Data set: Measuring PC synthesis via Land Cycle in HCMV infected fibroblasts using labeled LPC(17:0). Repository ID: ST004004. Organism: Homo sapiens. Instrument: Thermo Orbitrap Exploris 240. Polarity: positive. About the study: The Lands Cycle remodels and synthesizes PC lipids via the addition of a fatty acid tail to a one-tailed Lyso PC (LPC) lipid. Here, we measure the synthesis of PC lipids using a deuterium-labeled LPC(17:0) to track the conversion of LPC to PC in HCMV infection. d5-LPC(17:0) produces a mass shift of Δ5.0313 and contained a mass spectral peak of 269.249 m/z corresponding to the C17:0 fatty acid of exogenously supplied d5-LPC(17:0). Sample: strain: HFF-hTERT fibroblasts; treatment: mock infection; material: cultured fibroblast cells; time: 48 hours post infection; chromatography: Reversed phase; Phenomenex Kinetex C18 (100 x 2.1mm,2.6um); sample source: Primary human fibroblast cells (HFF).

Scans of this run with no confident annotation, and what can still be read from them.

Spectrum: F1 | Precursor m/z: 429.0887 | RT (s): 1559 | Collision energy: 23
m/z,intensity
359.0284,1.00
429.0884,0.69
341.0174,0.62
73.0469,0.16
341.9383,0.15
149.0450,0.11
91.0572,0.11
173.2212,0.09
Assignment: Reads as siloxane background ion. (p = 0.95)

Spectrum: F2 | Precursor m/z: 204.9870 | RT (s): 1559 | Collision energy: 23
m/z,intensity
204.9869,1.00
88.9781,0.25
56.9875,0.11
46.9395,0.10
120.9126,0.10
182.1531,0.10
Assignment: Reads as inorganic or metal-containing ion. (p = 0.65)

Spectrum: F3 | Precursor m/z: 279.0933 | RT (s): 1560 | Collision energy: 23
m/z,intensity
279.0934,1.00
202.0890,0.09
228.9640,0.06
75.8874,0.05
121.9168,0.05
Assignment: Best ion formula, uncertain: C18H16OP+. A better scan would help confirm this.

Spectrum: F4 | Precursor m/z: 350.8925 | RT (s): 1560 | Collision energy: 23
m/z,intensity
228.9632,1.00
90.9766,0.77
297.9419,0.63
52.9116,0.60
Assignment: Reads as inorganic or metal-containing ion. (p = 0.65)

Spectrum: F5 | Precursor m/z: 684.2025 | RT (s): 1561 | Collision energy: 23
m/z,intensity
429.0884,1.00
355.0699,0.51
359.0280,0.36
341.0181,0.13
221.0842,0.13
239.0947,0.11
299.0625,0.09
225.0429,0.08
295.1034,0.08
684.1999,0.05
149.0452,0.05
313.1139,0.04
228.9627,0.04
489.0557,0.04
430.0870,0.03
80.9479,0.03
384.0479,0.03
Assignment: Reads as siloxane background ion. (p = 0.95)

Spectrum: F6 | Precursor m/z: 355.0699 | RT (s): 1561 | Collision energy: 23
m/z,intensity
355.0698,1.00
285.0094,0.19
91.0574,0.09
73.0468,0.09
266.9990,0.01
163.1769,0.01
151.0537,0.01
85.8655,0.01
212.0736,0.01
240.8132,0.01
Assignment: Reads as siloxane background ion. (p = 0.95)

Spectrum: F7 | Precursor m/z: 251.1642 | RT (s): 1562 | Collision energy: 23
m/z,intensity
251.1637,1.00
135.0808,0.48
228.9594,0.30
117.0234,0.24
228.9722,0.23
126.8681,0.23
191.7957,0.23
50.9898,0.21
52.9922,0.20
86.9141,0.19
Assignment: Best ion formula, uncertain: C15H23O3+.

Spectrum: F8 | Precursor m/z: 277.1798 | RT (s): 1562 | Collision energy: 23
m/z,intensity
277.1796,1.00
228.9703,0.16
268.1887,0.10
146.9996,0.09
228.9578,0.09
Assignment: Best ion formula, uncertain: C17H25O3+. A better scan would help confirm this.

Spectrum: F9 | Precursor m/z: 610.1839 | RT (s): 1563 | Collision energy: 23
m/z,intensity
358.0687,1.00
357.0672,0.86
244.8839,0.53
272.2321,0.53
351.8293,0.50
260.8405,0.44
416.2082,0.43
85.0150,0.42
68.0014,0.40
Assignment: Reads as siloxane background ion. A better scan would help confirm this. (p = 0.93)

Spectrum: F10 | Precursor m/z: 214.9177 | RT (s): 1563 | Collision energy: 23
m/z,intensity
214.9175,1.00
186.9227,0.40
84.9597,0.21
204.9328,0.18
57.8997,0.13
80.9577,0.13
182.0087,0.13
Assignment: Reads as inorganic or metal-containing ion. (p = 0.80)

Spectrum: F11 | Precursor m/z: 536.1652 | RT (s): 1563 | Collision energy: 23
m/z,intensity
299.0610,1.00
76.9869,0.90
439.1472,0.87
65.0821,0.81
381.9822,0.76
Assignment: Reads as siloxane background ion. A better scan would help confirm this. (p = 0.93)

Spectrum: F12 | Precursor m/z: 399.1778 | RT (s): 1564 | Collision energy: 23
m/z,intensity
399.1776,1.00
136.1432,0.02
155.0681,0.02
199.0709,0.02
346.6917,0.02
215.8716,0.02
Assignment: Best ion formula, uncertain: C21H28NaO6+.

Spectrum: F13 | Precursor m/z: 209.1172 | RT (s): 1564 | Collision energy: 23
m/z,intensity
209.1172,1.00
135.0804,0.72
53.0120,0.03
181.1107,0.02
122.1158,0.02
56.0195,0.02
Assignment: Likely formula C12H16O3 ([M+H]+, ion C12H17O3+). (p = 0.72)

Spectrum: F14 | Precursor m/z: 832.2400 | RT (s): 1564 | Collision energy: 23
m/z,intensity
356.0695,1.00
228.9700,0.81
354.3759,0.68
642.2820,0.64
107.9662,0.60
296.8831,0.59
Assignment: Reads as siloxane background ion. A better scan would help confirm this. (p = 0.93)

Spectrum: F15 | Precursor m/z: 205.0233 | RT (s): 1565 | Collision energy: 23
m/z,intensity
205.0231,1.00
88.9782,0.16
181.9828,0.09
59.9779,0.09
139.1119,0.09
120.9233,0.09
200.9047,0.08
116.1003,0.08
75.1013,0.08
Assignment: Reads as inorganic or metal-containing ion. (p = 0.65) The spectrum may be mixed.

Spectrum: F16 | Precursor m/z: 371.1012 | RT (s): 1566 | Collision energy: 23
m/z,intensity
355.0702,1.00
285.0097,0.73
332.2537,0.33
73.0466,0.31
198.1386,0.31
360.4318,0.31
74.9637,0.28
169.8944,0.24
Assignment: Reads as siloxane background ion. A better scan would help confirm this. (p = 0.93)

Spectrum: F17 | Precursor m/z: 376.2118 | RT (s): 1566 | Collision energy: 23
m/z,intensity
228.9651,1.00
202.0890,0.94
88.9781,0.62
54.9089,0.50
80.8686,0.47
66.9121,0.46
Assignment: Best ion formula, uncertain: C21H30NO5+. This ion alone may not settle the call. Much of the strong signal is not assigned to this ion.

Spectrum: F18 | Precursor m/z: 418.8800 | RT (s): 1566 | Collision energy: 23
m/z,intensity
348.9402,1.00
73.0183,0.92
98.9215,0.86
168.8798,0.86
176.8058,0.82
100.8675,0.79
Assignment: Reads as inorganic or metal-containing ion. (p = 0.65) The spectrum may be mixed.

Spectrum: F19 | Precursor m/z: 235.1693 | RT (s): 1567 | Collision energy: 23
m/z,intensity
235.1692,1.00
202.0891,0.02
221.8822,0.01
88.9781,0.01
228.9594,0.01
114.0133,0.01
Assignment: Composition C15H23O2+; not identified further. A better scan would help confirm this.

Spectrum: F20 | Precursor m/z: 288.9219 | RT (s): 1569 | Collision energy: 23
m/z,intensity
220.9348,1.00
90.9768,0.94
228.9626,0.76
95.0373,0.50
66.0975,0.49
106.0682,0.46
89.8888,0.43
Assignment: Reads as inorganic or metal-containing ion. (p = 0.65)

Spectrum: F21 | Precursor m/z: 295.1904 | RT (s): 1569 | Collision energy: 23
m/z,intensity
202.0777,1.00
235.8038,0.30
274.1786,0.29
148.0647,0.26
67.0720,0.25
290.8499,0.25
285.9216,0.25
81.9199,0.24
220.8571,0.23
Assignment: Best ion formula, uncertain: C17H27O4+. This ion alone may not settle the call. Much of the strong signal is not assigned to this ion.

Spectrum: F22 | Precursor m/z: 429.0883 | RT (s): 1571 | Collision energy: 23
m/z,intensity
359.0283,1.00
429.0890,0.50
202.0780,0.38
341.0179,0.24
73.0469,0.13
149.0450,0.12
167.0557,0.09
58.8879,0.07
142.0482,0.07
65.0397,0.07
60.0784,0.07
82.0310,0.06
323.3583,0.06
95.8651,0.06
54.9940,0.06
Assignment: Reads as siloxane background ion. (p = 0.95)

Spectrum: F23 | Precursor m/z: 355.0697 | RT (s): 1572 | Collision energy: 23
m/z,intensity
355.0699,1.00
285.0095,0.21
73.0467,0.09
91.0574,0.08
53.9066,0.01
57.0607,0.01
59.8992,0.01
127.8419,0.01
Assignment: Reads as siloxane background ion. (p = 0.95)

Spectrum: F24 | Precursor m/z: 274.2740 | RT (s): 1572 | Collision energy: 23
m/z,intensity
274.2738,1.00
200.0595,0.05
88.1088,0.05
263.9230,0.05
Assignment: Best ion formula, uncertain: C16H36NO2+.

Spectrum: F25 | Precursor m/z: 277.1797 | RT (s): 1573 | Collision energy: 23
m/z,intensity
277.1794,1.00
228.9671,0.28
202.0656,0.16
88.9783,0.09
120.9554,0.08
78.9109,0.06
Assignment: Composition C17H25O3+; not identified further. A better scan would help confirm this.
